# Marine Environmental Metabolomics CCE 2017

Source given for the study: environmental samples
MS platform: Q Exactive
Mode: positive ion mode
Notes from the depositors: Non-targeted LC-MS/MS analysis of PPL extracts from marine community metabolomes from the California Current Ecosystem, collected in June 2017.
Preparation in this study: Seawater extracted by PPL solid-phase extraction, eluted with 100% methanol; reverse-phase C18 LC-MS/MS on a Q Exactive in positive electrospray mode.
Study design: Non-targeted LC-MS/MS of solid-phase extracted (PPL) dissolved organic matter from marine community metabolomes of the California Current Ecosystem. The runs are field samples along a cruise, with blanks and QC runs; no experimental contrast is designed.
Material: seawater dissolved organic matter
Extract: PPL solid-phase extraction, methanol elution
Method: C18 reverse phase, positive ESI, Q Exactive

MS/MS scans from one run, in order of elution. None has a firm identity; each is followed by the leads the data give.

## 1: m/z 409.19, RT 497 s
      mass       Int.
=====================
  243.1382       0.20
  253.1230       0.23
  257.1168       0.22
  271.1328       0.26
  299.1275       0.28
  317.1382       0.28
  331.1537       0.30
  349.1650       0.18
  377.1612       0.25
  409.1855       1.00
Probably not a sample metabolite as such: calcium adduct ion, CaC17H36NO5Cl+. Confidence 0.66.

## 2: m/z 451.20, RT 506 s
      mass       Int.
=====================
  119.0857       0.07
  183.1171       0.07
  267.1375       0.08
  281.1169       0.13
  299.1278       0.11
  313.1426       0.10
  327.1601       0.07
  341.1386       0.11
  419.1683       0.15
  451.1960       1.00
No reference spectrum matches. Formula: undetermined. By mass alone: 119.0857 C9H11+.

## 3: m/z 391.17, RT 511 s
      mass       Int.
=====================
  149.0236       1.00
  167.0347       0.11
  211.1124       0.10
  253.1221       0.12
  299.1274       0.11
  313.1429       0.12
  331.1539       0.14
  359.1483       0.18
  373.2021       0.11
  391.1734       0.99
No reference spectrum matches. Formula: undetermined.

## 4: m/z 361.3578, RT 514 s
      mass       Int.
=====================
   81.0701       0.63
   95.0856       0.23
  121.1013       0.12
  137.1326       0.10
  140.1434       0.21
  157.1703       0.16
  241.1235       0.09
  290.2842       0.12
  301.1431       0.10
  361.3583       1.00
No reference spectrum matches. Formula: undetermined. By mass alone: 157.1703 C9H21N2+, 140.1434 C9H18N+, 137.1326 C10H17+, 121.1013 C9H13+, 95.0856 C7H11+, 81.0701 C6H9+.

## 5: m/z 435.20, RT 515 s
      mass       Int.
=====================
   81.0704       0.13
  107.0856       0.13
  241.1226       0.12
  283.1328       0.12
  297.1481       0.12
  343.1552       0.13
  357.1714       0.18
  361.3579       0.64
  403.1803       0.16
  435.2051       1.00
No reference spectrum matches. Formula: undetermined. By mass alone: 107.0856 C8H11+, 81.0704 C6H9+.

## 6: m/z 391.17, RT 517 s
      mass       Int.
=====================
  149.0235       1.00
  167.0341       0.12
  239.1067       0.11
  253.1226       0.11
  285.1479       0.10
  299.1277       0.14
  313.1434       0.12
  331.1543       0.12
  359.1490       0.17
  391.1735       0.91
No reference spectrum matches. Formula: undetermined.

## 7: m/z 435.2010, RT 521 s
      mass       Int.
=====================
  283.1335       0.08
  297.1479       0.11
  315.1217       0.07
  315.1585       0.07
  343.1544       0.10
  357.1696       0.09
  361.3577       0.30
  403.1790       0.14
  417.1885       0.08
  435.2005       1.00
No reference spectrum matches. Formula: undetermined.

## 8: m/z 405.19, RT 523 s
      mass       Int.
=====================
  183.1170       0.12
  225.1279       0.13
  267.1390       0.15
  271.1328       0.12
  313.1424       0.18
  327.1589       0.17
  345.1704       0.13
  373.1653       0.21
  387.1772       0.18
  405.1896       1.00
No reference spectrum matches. Formula: undetermined.
